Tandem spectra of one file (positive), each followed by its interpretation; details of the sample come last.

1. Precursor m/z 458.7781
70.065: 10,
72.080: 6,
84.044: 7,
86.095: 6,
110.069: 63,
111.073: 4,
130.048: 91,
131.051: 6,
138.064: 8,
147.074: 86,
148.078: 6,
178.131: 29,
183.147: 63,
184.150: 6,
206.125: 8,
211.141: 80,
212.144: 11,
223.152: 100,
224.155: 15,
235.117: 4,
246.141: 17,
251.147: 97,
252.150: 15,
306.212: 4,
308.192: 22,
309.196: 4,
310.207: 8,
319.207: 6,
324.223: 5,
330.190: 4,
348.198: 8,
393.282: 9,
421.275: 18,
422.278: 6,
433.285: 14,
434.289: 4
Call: Low-mass fragments fit 147.074 C5H11N2O3+, 86.095 C5H12N+, 72.080 C4H10N+, 70.065 C4H8N+. Retention 4.2 min.

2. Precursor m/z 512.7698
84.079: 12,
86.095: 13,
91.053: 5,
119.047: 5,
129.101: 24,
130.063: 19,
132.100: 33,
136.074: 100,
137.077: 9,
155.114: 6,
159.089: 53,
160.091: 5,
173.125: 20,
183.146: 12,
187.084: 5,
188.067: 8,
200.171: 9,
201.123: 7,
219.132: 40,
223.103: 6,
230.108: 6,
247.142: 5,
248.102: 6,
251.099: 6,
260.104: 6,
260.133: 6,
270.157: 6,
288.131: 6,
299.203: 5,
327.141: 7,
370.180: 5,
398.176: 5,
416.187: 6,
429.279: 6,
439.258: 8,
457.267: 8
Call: Low-mass fragments fit 86.095 C5H12N+, 84.079 C5H10N+. Retention 4.1 min.

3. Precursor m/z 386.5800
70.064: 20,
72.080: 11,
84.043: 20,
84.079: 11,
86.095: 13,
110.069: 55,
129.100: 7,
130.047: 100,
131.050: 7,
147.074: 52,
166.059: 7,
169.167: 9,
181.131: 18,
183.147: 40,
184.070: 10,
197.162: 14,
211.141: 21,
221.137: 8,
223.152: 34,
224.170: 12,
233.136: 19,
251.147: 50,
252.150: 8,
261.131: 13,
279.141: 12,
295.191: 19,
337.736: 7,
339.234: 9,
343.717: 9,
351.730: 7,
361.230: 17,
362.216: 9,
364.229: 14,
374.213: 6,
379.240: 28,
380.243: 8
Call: Low-mass fragments fit 86.095 C5H12N+, 84.079 C5H10N+, 72.080 C4H10N+, 70.064 C4H8N+. Retention 4.3 min.

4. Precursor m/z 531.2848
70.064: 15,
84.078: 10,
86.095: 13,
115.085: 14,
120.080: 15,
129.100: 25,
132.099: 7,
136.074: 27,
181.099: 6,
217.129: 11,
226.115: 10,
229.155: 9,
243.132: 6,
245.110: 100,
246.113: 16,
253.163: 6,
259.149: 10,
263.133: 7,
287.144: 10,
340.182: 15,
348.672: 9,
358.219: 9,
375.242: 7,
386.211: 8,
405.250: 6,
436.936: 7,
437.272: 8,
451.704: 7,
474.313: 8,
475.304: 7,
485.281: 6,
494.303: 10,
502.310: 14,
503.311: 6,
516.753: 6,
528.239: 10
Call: Low-mass fragments fit 115.085 C5H11N2O+, 86.095 C5H12N+, 70.064 C4H8N+. Candidate ion formulas, none certain: C32H39N2O5+, score 0.22. Retention 4.2 min.

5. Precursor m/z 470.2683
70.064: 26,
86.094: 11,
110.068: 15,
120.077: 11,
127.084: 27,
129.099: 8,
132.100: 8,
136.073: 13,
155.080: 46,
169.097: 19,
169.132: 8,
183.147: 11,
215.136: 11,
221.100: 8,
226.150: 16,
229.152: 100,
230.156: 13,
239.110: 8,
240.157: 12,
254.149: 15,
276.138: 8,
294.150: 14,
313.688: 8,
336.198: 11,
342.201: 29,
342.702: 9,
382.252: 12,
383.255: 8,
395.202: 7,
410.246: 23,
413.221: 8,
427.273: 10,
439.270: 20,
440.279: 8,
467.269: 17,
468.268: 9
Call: Precursor loses C2H4O2 to 410.246. Low-mass fragments fit 86.094 C5H12N+, 70.064 C4H8N+. Retention 4.1 min.

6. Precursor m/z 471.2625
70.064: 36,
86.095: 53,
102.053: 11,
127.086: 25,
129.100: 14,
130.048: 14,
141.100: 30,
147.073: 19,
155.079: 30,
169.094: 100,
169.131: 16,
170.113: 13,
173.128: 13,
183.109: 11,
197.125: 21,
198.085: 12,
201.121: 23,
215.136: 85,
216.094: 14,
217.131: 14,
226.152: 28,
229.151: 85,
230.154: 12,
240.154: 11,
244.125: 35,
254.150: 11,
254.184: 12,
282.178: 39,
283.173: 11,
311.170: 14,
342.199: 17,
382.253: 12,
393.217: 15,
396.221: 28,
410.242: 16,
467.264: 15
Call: Precursor loses C6H6 to 393.217. Low-mass fragments fit 102.053 C4H8NO2+, 86.095 C5H12N+, 70.064 C4H8N+. Retention 4.1 min.

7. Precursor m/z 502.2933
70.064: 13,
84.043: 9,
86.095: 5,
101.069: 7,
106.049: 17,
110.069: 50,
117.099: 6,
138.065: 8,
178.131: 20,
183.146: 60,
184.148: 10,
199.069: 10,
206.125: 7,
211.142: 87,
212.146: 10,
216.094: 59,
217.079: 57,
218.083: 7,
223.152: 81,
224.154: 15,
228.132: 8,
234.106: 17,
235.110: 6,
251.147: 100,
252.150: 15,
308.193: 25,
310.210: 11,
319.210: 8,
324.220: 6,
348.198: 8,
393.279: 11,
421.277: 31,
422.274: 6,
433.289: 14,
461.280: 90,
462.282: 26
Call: Low-mass fragments fit 106.049 C3H8NO3+, 101.069 C4H9N2O+, 70.064 C4H8N+. Retention 4.1 min.

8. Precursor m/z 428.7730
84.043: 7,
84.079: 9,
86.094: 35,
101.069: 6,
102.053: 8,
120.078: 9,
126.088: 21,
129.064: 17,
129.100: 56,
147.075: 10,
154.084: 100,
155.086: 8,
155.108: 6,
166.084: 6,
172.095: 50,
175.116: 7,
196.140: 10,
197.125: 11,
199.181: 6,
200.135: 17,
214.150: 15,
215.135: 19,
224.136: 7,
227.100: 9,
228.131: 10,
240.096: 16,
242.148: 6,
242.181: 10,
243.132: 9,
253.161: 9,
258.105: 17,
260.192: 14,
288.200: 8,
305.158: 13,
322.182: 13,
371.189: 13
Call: Low-mass fragments fit 102.053 C4H8NO2+, 101.069 C4H9N2O+, 84.079 C5H10N+. Retention 4.2 min.

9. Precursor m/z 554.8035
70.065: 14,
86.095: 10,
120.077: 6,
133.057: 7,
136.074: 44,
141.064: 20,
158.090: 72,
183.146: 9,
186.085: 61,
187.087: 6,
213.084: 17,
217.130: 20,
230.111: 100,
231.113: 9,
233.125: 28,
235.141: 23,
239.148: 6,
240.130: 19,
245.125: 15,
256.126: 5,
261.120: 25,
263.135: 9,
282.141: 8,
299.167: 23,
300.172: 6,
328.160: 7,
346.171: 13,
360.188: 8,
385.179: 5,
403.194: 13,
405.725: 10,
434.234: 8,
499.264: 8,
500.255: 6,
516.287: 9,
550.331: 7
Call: Low-mass fragments fit 86.095 C5H12N+, 70.065 C4H8N+. Retention 4.2 min.

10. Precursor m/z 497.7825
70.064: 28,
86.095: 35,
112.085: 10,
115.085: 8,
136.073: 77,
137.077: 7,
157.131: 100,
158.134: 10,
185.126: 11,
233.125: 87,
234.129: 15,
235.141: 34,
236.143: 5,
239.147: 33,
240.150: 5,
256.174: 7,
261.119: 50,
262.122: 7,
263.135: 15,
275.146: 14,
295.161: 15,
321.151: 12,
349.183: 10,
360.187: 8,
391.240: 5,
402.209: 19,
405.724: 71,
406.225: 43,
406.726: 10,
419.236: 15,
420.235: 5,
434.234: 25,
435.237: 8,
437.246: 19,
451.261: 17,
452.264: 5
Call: Low-mass fragments fit 115.085 C5H11N2O+, 86.095 C5H12N+, 70.064 C4H8N+. Retention 4.2 min.

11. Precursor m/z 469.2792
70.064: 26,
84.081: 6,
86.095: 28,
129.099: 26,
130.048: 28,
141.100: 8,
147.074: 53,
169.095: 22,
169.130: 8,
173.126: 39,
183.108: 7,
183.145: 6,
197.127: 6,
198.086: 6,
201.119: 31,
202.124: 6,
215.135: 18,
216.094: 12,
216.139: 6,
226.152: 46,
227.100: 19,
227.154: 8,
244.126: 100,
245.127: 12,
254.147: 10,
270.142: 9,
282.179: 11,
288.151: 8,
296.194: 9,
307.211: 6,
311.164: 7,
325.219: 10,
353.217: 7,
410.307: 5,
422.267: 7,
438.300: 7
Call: Low-mass fragments fit 147.074 C5H11N2O3+, 86.095 C5H12N+, 84.081 C5H10N+, 70.064 C4H8N+. Retention 4.1 min.

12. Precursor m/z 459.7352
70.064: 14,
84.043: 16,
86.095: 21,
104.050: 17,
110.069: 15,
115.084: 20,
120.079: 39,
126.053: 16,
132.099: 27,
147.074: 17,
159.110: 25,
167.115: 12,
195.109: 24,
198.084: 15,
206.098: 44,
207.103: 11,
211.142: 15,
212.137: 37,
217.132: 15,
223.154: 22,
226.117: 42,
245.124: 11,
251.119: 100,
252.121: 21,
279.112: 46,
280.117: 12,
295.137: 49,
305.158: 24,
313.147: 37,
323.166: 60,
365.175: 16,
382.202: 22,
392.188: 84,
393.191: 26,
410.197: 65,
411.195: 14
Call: Low-mass fragments fit 115.084 C5H11N2O+, 86.095 C5H12N+, 70.064 C4H8N+. Retention 4.2 min.

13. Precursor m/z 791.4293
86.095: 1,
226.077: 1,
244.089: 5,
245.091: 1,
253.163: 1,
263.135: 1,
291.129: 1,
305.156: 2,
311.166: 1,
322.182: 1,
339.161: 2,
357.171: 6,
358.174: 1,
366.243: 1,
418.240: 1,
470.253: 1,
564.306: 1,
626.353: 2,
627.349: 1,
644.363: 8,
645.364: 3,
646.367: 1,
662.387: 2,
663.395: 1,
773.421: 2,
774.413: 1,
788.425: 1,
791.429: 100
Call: Precursor loses H2O to 773.421, C5H7NO3 to 662.387. Low-mass fragments fit 86.095 C5H12N+. Retention 4.0 min.

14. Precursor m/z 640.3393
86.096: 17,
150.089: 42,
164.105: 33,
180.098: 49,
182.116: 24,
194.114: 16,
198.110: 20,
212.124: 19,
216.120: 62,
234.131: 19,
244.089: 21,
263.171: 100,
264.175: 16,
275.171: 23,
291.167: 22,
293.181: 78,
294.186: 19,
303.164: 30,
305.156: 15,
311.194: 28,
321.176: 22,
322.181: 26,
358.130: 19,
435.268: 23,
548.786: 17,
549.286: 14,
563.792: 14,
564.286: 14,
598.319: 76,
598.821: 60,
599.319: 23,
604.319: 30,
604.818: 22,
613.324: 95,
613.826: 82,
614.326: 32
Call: Precursor loses HCN to 613.324, 2 H2O to 604.319. Low-mass fragments fit 86.096 C5H12N+. Retention 4.3 min.

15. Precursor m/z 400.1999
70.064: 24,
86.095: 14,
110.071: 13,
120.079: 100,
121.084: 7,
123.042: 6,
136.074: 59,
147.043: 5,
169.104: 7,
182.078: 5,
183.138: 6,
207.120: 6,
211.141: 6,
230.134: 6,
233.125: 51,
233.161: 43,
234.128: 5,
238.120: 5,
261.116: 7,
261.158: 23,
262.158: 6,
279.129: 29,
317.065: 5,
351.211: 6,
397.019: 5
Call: Low-mass fragments fit 86.095 C5H12N+, 70.064 C4H8N+. Retention 4.3 min.

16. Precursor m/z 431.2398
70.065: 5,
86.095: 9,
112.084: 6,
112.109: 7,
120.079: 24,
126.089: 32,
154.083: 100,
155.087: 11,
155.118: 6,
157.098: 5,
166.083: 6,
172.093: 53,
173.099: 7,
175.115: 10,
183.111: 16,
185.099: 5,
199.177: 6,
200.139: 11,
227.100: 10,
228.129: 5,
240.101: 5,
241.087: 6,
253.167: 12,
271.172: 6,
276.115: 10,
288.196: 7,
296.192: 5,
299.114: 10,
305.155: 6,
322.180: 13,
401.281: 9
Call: Low-mass fragments fit 86.095 C5H12N+, 70.065 C4H8N+. Retention 4.2 min.

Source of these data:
Source given for the study: food metagenome
Acquired on: maXis
Preparation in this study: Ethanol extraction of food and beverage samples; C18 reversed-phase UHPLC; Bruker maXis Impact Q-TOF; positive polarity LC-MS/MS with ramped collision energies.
Material: food and beverage
Method: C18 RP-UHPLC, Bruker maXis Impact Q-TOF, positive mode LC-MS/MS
Extract: ethanol
Title: Global Foodomics dataset 3500
